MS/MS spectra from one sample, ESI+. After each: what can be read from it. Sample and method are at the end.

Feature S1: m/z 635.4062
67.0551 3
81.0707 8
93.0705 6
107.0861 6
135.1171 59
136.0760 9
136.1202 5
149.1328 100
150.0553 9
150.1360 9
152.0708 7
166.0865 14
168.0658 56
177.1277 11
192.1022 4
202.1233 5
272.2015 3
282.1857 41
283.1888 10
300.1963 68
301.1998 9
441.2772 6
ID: Small ions: 149.1328 C11H17+, 107.0861 C8H11+, 93.0705 C7H9+, 81.0707 C6H9+. Retention time: 3371 s.

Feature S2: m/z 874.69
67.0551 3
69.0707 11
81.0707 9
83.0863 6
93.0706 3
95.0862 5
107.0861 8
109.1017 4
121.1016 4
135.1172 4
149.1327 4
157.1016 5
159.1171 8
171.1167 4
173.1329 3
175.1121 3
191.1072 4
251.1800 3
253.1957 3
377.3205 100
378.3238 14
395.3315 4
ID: Small ions: 159.1171 C12H15+, 107.0861 C8H11+, 95.0862 C7H11+, 83.0863 C6H11+, 81.0707 C6H9+, 69.0707 C5H9+. Retention time: 3373 s.

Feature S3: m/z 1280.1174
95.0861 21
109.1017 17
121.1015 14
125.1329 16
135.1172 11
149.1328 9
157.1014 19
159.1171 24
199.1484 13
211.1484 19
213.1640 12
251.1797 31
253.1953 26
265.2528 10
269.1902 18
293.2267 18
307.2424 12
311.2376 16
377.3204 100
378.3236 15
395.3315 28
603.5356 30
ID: Small ions: 159.1171 C12H15+, 157.1014 C12H13+, 149.1328 C11H17+, 125.1329 C9H17+, 121.1015 C9H13+, 109.1017 C8H13+, 95.0861 C7H11+. Retention time: 3375 s.

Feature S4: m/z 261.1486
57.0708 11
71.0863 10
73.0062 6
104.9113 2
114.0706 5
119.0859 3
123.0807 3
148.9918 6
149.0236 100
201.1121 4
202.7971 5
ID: Small ions: 71.0863 C5H11+, 57.0708 C4H9+. Retention time: 3375 s.

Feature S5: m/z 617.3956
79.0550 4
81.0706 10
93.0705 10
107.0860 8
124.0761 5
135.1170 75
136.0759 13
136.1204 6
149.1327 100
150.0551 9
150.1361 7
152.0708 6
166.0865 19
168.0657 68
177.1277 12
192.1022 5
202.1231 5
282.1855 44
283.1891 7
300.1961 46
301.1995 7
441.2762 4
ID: Small ions: 149.1327 C11H17+, 107.0860 C8H11+, 93.0705 C7H9+, 81.0706 C6H9+. Retention time: 3377 s.

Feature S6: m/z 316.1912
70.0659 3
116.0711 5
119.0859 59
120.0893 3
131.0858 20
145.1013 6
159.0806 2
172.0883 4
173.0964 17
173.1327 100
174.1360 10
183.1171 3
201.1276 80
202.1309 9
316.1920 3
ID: Small ions: 145.1013 C11H13+, 131.0858 C10H11+, 119.0859 C9H11+. Retention time: 3378 s.

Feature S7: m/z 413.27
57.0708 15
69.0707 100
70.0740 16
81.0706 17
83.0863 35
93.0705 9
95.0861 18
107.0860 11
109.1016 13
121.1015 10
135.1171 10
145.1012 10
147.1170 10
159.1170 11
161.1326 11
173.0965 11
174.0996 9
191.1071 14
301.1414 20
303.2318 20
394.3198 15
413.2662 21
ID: Small ions: 161.1326 C12H17+, 159.1170 C12H15+, 147.1170 C11H15+, 145.1012 C11H13+, 121.1015 C9H13+, 109.1016 C8H13+, 107.0860 C8H11+, 95.0861 C7H11+, 93.0705 C7H9+, 83.0863 C6H11+, 81.0706 C6H9+, 69.0707 C5H9+, 57.0708 C4H9+. Retention time: 3378 s.

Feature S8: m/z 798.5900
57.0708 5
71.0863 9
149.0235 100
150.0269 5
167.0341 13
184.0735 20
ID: Small ions: 71.0863 C5H11+, 57.0708 C4H9+. Retention time: 3379 s.

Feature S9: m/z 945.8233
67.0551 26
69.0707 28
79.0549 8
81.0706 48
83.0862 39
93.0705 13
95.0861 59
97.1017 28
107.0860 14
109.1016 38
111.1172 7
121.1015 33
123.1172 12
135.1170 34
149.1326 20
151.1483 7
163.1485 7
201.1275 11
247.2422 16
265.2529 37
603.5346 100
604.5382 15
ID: Small ions: 163.1485 C12H19+, 151.1483 C11H19+, 149.1326 C11H17+, 123.1172 C9H15+, 121.1015 C9H13+, 111.1172 C8H15+, 109.1016 C8H13+, 107.0860 C8H11+, 97.1017 C7H13+, 95.0861 C7H11+, 93.0705 C7H9+, 83.0862 C6H11+, 81.0706 C6H9+, 79.0549 C6H7+, 69.0707 C5H9+, 67.0551 C5H7+. Retention time: 3380 s.

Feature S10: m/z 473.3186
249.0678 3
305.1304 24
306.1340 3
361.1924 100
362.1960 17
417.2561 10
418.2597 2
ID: No confident match or formula. Retention time: 3382 s.

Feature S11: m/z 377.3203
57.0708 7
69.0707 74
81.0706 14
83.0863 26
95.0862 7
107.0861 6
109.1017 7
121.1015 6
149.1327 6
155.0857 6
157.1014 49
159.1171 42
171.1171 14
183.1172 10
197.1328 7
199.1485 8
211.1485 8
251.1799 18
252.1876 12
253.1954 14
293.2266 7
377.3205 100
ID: Small ions: 171.1171 C13H15+, 159.1171 C12H15+, 157.1014 C12H13+, 155.0857 C12H11+, 149.1327 C11H17+, 121.1015 C9H13+, 109.1017 C8H13+, 107.0861 C8H11+, 95.0862 C7H11+, 83.0863 C6H11+, 81.0706 C6H9+, 69.0707 C5H9+, 57.0708 C4H9+. Retention time: 3383 s.

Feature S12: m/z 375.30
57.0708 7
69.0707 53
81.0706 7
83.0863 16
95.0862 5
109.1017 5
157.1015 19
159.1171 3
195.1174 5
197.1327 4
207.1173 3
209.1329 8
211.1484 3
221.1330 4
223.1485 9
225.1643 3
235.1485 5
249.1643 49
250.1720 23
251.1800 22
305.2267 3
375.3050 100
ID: Small ions: 159.1171 C12H15+, 157.1015 C12H13+, 109.1017 C8H13+, 95.0862 C7H11+, 83.0863 C6H11+, 81.0706 C6H9+, 69.0707 C5H9+, 57.0708 C4H9+. Retention time: 3384 s.

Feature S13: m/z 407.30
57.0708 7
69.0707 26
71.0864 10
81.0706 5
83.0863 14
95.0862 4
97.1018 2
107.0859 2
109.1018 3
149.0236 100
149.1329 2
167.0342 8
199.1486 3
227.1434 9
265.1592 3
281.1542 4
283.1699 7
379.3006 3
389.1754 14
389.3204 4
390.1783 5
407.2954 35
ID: Small ions: 83.0863 C6H11+, 71.0864 C5H11+, 69.0707 C5H9+, 57.0708 C4H9+. Retention time: 3386 s.

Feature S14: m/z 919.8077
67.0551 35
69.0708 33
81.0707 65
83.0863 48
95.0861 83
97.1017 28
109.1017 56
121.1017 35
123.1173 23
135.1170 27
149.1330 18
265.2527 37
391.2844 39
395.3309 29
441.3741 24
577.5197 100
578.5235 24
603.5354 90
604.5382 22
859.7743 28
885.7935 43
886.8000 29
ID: Small ions: 149.1330 C11H17+, 123.1173 C9H15+, 121.1017 C9H13+, 109.1017 C8H13+, 97.1017 C7H13+, 95.0861 C7H11+, 83.0863 C6H11+, 81.0707 C6H9+, 69.0708 C5H9+, 67.0551 C5H7+. Retention time: 3387 s.

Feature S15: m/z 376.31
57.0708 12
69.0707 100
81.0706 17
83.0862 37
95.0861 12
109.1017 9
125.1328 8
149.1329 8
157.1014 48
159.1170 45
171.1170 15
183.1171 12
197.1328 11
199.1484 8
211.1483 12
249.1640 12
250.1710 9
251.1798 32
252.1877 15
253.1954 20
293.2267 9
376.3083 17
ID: Small ions: 171.1170 C13H15+, 159.1170 C12H15+, 157.1014 C12H13+, 149.1329 C11H17+, 125.1328 C9H17+, 109.1017 C8H13+, 95.0861 C7H11+, 83.0862 C6H11+, 81.0706 C6H9+, 69.0707 C5H9+, 57.0708 C4H9+. Retention time: 3387 s.

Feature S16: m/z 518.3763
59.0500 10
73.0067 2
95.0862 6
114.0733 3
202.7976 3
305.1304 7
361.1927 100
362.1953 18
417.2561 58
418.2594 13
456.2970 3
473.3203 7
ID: Small ions: 95.0862 C7H11+, 59.0500 C3H7O+. Retention time: 3389 s.

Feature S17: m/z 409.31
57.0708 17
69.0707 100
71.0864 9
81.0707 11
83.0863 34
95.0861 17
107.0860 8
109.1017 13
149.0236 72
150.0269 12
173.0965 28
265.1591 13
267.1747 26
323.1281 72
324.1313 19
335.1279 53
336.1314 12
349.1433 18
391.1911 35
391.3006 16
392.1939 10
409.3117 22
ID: Small ions: 109.1017 C8H13+, 107.0860 C8H11+, 95.0861 C7H11+, 83.0863 C6H11+, 81.0707 C6H9+, 71.0864 C5H11+, 69.0707 C5H9+, 57.0708 C4H9+. Retention time: 3390 s.

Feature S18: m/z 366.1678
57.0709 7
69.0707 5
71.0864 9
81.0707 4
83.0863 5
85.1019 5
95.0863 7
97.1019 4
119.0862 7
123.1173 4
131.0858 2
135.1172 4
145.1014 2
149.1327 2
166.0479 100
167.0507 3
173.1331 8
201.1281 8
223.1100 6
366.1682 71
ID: Small ions: 119.0862 C9H11+, 95.0863 C7H11+, 83.0863 C6H11+, 71.0864 C5H11+, 69.0707 C5H9+. Retention time: 3391 s.

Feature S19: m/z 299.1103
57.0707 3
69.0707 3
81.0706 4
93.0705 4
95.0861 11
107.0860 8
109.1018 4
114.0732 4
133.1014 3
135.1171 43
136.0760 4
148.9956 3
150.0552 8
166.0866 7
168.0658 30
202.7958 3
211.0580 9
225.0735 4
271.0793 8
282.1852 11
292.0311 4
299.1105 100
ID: Small ions: 133.1014 C10H13+, 109.1018 C8H13+, 107.0860 C8H11+, 95.0861 C7H11+, 93.0705 C7H9+, 81.0706 C6H9+, 69.0707 C5H9+, 57.0707 C4H9+. Retention time: 3391 s.

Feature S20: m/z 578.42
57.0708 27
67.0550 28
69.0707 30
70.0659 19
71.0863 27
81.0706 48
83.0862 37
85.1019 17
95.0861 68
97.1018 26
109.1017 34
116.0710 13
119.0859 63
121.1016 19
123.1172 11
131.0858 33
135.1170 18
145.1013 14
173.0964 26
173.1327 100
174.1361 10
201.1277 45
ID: Small ions: 145.1013 C11H13+, 131.0858 C10H11+, 123.1172 C9H15+, 121.1016 C9H13+, 119.0859 C9H11+, 116.0710 C5H10NO2+, 109.1017 C8H13+, 97.1018 C7H13+, 95.0861 C7H11+, 85.1019 C6H13+, 83.0862 C6H11+, 81.0706 C6H9+, 71.0863 C5H11+, 70.0659 C4H8N+, 69.0707 C5H9+, 67.0550 C5H7+, 57.0708 C4H9+. Often a marker: 70.0659 (proline immonium); isomers are possible. Retention time: 3394 s.

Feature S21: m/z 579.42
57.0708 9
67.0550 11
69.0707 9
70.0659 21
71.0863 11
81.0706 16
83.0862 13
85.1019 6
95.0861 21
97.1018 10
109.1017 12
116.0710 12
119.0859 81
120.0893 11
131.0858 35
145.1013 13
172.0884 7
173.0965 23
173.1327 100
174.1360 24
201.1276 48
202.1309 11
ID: Small ions: 145.1013 C11H13+, 131.0858 C10H11+, 119.0859 C9H11+, 116.0710 C5H10NO2+, 109.1017 C8H13+, 97.1018 C7H13+, 95.0861 C7H11+, 85.1019 C6H13+, 83.0862 C6H11+, 81.0706 C6H9+, 71.0863 C5H11+, 70.0659 C4H8N+, 69.0707 C5H9+, 67.0550 C5H7+, 57.0708 C4H9+. Often a marker: 70.0659 (proline immonium); isomers are possible. Retention time: 3395 s.

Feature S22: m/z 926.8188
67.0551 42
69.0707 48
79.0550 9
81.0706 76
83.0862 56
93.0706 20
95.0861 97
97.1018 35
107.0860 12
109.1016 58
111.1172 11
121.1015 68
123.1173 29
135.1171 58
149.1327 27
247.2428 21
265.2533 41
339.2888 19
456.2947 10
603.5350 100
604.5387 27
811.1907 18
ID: Small ions: 149.1327 C11H17+, 123.1173 C9H15+, 121.1015 C9H13+, 111.1172 C8H15+, 109.1016 C8H13+, 107.0860 C8H11+, 97.1018 C7H13+, 95.0861 C7H11+, 93.0706 C7H9+, 83.0862 C6H11+, 81.0706 C6H9+, 79.0550 C6H7+, 69.0707 C5H9+, 67.0551 C5H7+. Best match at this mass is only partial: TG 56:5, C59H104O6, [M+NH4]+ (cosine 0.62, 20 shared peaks). Retention time: 3396 s.

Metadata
Organism: Aspergillus aculeatus
Acquired on: Q Exactive
Study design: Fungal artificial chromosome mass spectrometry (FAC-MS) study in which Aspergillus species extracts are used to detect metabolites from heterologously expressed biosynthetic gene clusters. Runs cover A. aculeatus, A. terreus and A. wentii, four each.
Project: FAC-MS A terreus
Tags: FAC-MS
Repository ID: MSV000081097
